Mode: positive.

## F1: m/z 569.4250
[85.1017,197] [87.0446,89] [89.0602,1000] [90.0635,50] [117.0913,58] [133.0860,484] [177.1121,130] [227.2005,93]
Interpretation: Tentatively CCCCCCCCCCCOCCOCCOCCOCCOCCOCCOCCOCCOCCO or a related isomer (C29H60O10, [M+H]+). Likely class: Organooxygen compounds. Retention 323 s.
Possible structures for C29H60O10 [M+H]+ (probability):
0.50 CCCCCCCCCCCOCCOCCOCCOCCOCCOCCOCCOCCOCCO
0.50 other
Assigned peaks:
85.1017 C6H13+
87.0446 C4H7O2+
89.0602 C4H9O2+
117.0913 C6H13O2+
177.1121 C8H17O4+
227.2005 C14H27O2+

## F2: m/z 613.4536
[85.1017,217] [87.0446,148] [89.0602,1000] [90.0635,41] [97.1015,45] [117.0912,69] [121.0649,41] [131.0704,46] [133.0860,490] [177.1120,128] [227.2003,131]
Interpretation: Tentatively CCCCCCCCCCCOCCOCCOCCOCCOCCOCCOCCOCCOCCOCCO or a related isomer (C31H64O11, [M+H]+). Retention 323 s.
Possible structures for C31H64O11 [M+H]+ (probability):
0.56 CCCCCCCCCCCOCCOCCOCCOCCOCCOCCOCCOCCOCCOCCO
0.44 other
Assigned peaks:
85.1017 C6H13+
87.0446 C4H7O2+
89.0602 C4H9O2+
97.1015 C7H13+
117.0912 C6H13O2+
121.0649 C8H9O+
131.0704 C6H11O3+
177.1120 C8H17O4+
227.2003 C14H27O2+

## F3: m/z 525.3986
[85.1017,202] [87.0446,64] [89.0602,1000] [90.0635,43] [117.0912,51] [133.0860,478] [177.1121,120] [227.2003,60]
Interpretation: Tentatively CCCCCCCCCCCOCCOCCOCCOCCOCCOCCOCCOCCO or a related isomer (C27H56O9, [M+H]+). Likely class: Organooxygen compounds. Retention 324 s.
Possible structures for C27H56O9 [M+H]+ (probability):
0.55 CCCCCCCCCCCOCCOCCOCCOCCOCCOCCOCCOCCO
0.45 other
Assigned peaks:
85.1017 C6H13+
87.0446 C4H7O2+
89.0602 C4H9O2+
117.0912 C6H13O2+
177.1121 C8H17O4+
227.2003 C14H27O2+

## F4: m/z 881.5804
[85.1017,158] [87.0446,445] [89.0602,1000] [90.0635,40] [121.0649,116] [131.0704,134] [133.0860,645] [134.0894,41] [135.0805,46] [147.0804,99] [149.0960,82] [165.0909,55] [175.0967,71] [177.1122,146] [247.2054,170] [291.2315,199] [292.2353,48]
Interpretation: Tentatively CCCCCCCCCc1ccc(OCCOCCOCCOCCOCCOCCOCCOCCOCCOCCOCCOCCOCCOCCOCCO)cc1 or a related isomer (C45H84O16, [M+H]+). Retention 324 s.
Possible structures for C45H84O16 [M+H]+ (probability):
0.41 CCCCCCCCCc1ccc(OCCOCCOCCOCCOCCOCCOCCOCCOCCOCCOCCOCCOCCOCCOCCO)cc1
0.04 CCC(C)CCC(CC)c1ccc(OCCOCCOCCOCCOCCOCCOCCOCCOCCOCCOCCOCCOCCOCCOCCO)cc1
0.55 other
Assigned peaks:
85.1017 C6H13+
87.0446 C4H7O2+
89.0602 C4H9O2+
121.0649 C8H9O+
131.0704 C6H11O3+
135.0805 C9H11O+
147.0804 C10H11O+
149.0960 C10H13O+
165.0909 C10H13O2+
175.0967 C8H15O4+
177.1122 C8H17O4+
247.2054 C17H27O+
291.2315 C19H31O2+

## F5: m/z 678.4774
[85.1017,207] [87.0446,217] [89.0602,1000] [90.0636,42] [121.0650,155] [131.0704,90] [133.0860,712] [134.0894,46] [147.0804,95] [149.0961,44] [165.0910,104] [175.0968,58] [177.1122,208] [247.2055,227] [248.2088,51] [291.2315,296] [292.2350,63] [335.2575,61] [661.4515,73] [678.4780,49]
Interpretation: Tentatively CCCCCCCCCc1ccc(OCCOCCOCCOCCOCCOCCOCCOCCOCCOCCO)cc1 or a related isomer (C35H64O11, [M+NH4]+). Likely class: Phenol ethers. Retention 324 s.
Possible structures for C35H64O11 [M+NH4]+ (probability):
0.18 CCCCCCCCCc1ccc(OCCOCCOCCOCCOCCOCCOCCOCCOCCOCCO)cc1
0.14 CCCCCCC(C)(C)c1ccc(OCCOCCOCCOCCOCCOCCOCCOCCOCCOCCO)cc1
0.06 CC(C)CC(C)CC(C)c1ccc(OCCOCCOCCOCCOCCOCCOCCOCCOCCOCCO)cc1
0.62 other
Assigned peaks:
85.1017 C6H13+
87.0446 C4H7O2+
89.0602 C4H9O2+
121.0650 C8H9O+
131.0704 C6H11O3+
147.0804 C10H11O+
149.0961 C10H13O+
165.0910 C10H13O2+
175.0968 C8H15O4+
177.1122 C8H17O4+
247.2055 C17H27O+
291.2315 C19H31O2+
335.2575 C21H35O3+
661.4515 C35H65O11+ (loss of NH3)
678.4780 precursor

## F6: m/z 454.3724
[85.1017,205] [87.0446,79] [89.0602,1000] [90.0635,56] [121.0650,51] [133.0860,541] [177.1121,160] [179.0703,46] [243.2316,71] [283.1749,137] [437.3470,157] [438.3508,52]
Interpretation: Tentatively CCCCCCCCCCCOCCOCCOCCOCCOCCOCCO or a related isomer (C23H48O7, [M+NH4]+). Retention 324 s.
Possible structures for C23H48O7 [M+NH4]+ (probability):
0.65 CCCCCCCCCCCOCCOCCOCCOCCOCCOCCO
0.35 other
Assigned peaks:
85.1017 C6H13+
87.0446 C4H7O2+
89.0602 C4H9O2+
121.0650 C8H9O+
177.1121 C8H17O4+
243.2316 C15H31O2+
283.1749 C12H27O7+
437.3470 C23H49O7+ (loss of NH3)

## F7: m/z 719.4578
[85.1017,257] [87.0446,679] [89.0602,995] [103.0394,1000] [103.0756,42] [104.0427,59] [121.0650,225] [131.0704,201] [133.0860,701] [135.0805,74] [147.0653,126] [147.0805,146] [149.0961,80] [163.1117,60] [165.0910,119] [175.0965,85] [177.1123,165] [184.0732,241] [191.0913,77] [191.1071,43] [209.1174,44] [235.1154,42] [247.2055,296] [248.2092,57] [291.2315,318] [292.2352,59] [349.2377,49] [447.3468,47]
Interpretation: Tentative composition C37H67O13+. Another ion of the same compound would help confirm this. Retention 325 s.
Assigned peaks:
85.1017 C6H13+
87.0446 C4H7O2+
89.0602 C4H9O2+
103.0394 C4H7O3+
103.0756 C5H11O2+
121.0650 C8H9O+
131.0704 C6H11O3+
135.0805 C9H11O+
147.0653 C6H11O4+
147.0805 C10H11O+
149.0961 C10H13O+
163.1117 C11H15O+
165.0910 C10H13O2+
175.0965 C8H15O4+
177.1123 C8H17O4+
184.0732 C9H12O4+•
191.0913 C8H15O5+
191.1071 C12H15O2+
209.1174 C12H17O3+
247.2055 C17H27O+
291.2315 C19H31O2+
349.2377 C21H33O4+
447.3468 C28H47O4+

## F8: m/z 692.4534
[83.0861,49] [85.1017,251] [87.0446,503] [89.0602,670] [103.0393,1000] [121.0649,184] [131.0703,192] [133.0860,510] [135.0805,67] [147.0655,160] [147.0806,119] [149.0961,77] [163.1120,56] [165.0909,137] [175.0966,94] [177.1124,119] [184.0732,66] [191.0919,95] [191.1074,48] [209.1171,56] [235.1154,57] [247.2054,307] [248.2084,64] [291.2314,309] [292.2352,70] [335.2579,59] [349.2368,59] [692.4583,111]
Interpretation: Tentatively CCCCCCCCCc1ccc(OCCOCCOCCOCCOCCOCCOCCOCCOCCOCC(=O)O)cc1 or a related isomer (C35H62O12, [M+NH4]+). Retention 325 s.
Possible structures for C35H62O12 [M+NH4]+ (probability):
0.27 CCCCCCCCCc1ccc(OCCOCCOCCOCCOCCOCCOCCOCCOCCOCC(=O)O)cc1
0.03 CCC(C)CCC(CC)c1ccc(OCCOCCOCCOCCOCCOCCOCCOCCOCCOCC(=O)O)cc1
0.70 other
Assigned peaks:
83.0861 C6H11+
85.1017 C6H13+
87.0446 C4H7O2+
89.0602 C4H9O2+
103.0393 C4H7O3+
121.0649 C8H9O+
131.0703 C6H11O3+
135.0805 C9H11O+
147.0655 C6H11O4+
147.0806 C10H11O+
149.0961 C10H13O+
163.1120 C11H15O+
165.0909 C10H13O2+
175.0966 C8H15O4+
177.1124 C8H17O4+
191.0919 C8H15O5+
191.1074 C12H15O2+
209.1171 C12H17O3+
247.2054 C17H27O+
291.2314 C19H31O2+
335.2579 C21H35O3+
349.2368 C21H33O4+
692.4583 precursor

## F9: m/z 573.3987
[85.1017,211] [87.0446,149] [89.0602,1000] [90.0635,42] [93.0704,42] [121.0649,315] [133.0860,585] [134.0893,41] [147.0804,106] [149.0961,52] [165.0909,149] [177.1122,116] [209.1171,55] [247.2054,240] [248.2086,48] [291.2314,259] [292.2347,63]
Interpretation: Tentatively CCCCCCCCCc1ccc(OCCOCCOCCOCCOCCOCCOCCOCCO)cc1 or a related isomer (C31H56O9, [M+H]+). Likely class: Phenol ethers. Retention 325 s.
Possible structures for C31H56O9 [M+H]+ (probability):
0.25 CCCCCCCCCc1ccc(OCCOCCOCCOCCOCCOCCOCCOCCO)cc1
0.06 CCCCCCC(C)(C)c1ccc(OCCOCCOCCOCCOCCOCCOCCOCCO)cc1
0.03 CCC(C)CCC(CC)c1ccc(OCCOCCOCCOCCOCCOCCOCCOCCO)cc1
0.66 other
Assigned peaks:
85.1017 C6H13+
87.0446 C4H7O2+
93.0704 C7H9+
121.0649 C8H9O+
147.0804 C10H11O+
149.0961 C10H13O+
165.0909 C10H13O2+
209.1171 C12H17O3+
247.2054 C17H27O+
291.2314 C19H31O2+

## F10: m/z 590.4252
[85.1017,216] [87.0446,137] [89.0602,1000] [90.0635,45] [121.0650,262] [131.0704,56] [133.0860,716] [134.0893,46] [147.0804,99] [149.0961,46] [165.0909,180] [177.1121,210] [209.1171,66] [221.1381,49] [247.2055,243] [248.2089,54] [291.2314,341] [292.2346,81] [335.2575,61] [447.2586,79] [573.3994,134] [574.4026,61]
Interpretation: Tentatively CCCCCCCCCc1ccc(OCCOCCOCCOCCOCCOCCOCCOCCO)cc1 or a related isomer (C31H56O9, [M+NH4]+). Likely class: Phenol ethers. Retention 325 s.
Possible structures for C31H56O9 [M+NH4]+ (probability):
0.30 CCCCCCCCCc1ccc(OCCOCCOCCOCCOCCOCCOCCOCCO)cc1
0.20 CCCCCCC(C)(C)c1ccc(OCCOCCOCCOCCOCCOCCOCCOCCO)cc1
0.50 other
Assigned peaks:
85.1017 C6H13+
87.0446 C4H7O2+
121.0650 C8H9O+
131.0704 C6H11O3+
147.0804 C10H11O+
149.0961 C10H13O+
165.0909 C10H13O2+
209.1171 C12H17O3+
247.2055 C17H27O+
291.2314 C19H31O2+
447.2586 C22H39O9+
573.3994 C31H57O9+ (loss of NH3)

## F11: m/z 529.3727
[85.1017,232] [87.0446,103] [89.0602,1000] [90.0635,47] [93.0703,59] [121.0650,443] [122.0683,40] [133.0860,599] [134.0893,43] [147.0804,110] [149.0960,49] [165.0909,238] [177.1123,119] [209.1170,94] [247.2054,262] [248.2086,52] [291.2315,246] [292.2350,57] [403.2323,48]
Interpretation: C29H53O8+; most likely C29H52O8 as [M+H]+. No structure assigned. Retention 325 s.
Possible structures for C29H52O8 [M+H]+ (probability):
0.22 CCCCCCCCCc1ccc(OCCOCCOCCOCCOCCOCCOCCO)cc1
0.15 CCCCCCC(C)(C)c1ccc(OCCOCCOCCOCCOCCOCCOCCO)cc1
0.63 other
Assigned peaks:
85.1017 C6H13+
87.0446 C4H7O2+
93.0703 C7H9+
121.0650 C8H9O+
147.0804 C10H11O+
149.0960 C10H13O+
165.0909 C10H13O2+
209.1170 C12H17O3+
247.2054 C17H27O+
291.2315 C19H31O2+
403.2323 C20H35O8+

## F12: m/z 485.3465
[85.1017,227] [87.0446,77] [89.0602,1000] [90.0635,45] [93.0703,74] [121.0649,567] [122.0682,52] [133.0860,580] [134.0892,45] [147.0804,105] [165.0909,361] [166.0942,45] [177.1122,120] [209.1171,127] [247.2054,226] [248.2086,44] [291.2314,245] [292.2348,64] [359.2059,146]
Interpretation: Tentatively CCCCCCCCCc1ccc(OCCOCCOCCOCCOCCOCCO)cc1 or a related isomer (C27H48O7, [M+H]+). Likely class: Benzene and substituted derivatives. Retention 326 s.
Possible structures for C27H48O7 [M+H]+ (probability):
0.12 CCCCCCCCCc1ccc(OCCOCCOCCOCCOCCOCCO)cc1
0.12 CCCCCCC(C)(C)c1ccc(OCCOCCOCCOCCOCCOCCO)cc1
0.76 other
Assigned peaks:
85.1017 C6H13+
87.0446 C4H7O2+
93.0703 C7H9+
121.0649 C8H9O+
147.0804 C10H11O+
165.0909 C10H13O2+
209.1171 C12H17O3+
247.2054 C17H27O+
291.2314 C19H31O2+
359.2059 C18H31O7+

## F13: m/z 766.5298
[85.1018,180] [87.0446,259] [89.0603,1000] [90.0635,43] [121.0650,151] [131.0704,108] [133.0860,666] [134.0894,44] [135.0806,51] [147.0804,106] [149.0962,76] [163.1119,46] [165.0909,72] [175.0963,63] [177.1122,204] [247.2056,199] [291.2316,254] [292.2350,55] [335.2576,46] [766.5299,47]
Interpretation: Tentatively CCCCCCCCCc1ccc(OCCOCCOCCOCCOCCOCCOCCOCCOCCOCCOCCOCCO)cc1 or a related isomer (C39H72O13, [M+NH4]+). Retention 326 s.
Possible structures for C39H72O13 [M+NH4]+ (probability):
0.33 CCCCCCCCCc1ccc(OCCOCCOCCOCCOCCOCCOCCOCCOCCOCCOCCOCCO)cc1
0.04 CCCCCCC(C)(C)c1ccc(OCCOCCOCCOCCOCCOCCOCCOCCOCCOCCOCCOCCO)cc1
0.63 other
Assigned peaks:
85.1018 C6H13+
87.0446 C4H7O2+
89.0603 C4H9O2+
121.0650 C8H9O+
131.0704 C6H11O3+
135.0806 C9H11O+
147.0804 C10H11O+
149.0962 C10H13O+
163.1119 C11H15O+
165.0909 C10H13O2+
175.0963 C8H15O4+
177.1122 C8H17O4+
247.2056 C17H27O+
291.2316 C19H31O2+
335.2576 C21H35O3+
766.5299 precursor

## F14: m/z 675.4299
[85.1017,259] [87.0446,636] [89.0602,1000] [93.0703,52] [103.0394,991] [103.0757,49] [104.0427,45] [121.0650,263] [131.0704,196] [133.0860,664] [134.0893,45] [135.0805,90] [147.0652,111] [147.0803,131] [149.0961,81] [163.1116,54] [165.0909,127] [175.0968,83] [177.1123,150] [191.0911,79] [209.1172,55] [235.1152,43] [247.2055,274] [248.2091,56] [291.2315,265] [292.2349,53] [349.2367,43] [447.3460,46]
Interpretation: C35H63O12+; most likely C35H62O12 as [M+H]+. No structure assigned. Retention 326 s.
Possible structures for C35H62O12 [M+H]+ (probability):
0.47 CCCCCCCCCc1ccc(OCCOCCOCCOCCOCCOCCOCCOCCOCCOCC(=O)O)cc1
0.03 CCC(C)CCC(CC)c1ccc(OCCOCCOCCOCCOCCOCCOCCOCCOCCOCC(=O)O)cc1
0.50 other
Assigned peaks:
85.1017 C6H13+
87.0446 C4H7O2+
89.0602 C4H9O2+
93.0703 C7H9+
103.0394 C4H7O3+
103.0757 C5H11O2+
121.0650 C8H9O+
131.0704 C6H11O3+
135.0805 C9H11O+
147.0652 C6H11O4+
147.0803 C10H11O+
149.0961 C10H13O+
163.1116 C11H15O+
165.0909 C10H13O2+
175.0968 C8H15O4+
177.1123 C8H17O4+
191.0911 C8H15O5+
209.1172 C12H17O3+
247.2055 C17H27O+
291.2315 C19H31O2+
349.2367 C21H33O4+
447.3460 C28H47O4+

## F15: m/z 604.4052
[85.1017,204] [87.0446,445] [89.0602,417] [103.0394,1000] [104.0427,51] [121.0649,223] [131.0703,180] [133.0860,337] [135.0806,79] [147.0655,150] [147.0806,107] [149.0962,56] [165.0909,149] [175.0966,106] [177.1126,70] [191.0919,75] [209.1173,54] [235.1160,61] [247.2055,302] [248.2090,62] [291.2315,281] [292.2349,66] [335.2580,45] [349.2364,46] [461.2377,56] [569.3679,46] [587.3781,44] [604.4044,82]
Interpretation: Tentatively CCCCCCCCCc1ccc(OCCOCCOCCOCCOCCOCCOCCOCC(=O)O)cc1 or a related isomer (C31H54O10, [M+NH4]+). Likely class: Phenol ethers. Retention 326 s.
Possible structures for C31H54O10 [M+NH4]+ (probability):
0.39 CCCCCCCCCc1ccc(OCCOCCOCCOCCOCCOCCOCCOCC(=O)O)cc1
0.05 CCC(C)CCC(CC)c1ccc(OCCOCCOCCOCCOCCOCCOCCOCC(=O)O)cc1
0.03 CCCCCCC(C)(C)c1ccc(OCCOCCOCCOCCOCCOCCOCCOCC(=O)O)cc1 (in silico)
0.53 other
Assigned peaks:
85.1017 C6H13+
87.0446 C4H7O2+
89.0602 C4H9O2+
103.0394 C4H7O3+
121.0649 C8H9O+
131.0703 C6H11O3+
135.0806 C9H11O+
147.0655 C6H11O4+
147.0806 C10H11O+
149.0962 C10H13O+
165.0909 C10H13O2+
175.0966 C8H15O4+
177.1126 C8H17O4+
191.0919 C8H15O5+
209.1173 C12H17O3+
247.2055 C17H27O+
291.2315 C19H31O2+
335.2580 C21H35O3+
461.2377 C22H37O10+
569.3679 C31H53O9+ (loss of H2O + NH3)
587.3781 C31H55O10+ (loss of NH3)
604.4044 precursor

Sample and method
Listed for the study as a whole: Homo sapiens, environmental samples
Instrument: Orbitrap (Q-Exactive)
Preparation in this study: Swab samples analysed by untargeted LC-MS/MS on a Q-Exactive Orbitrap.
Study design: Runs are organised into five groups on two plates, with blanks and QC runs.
Material: swab
Accession: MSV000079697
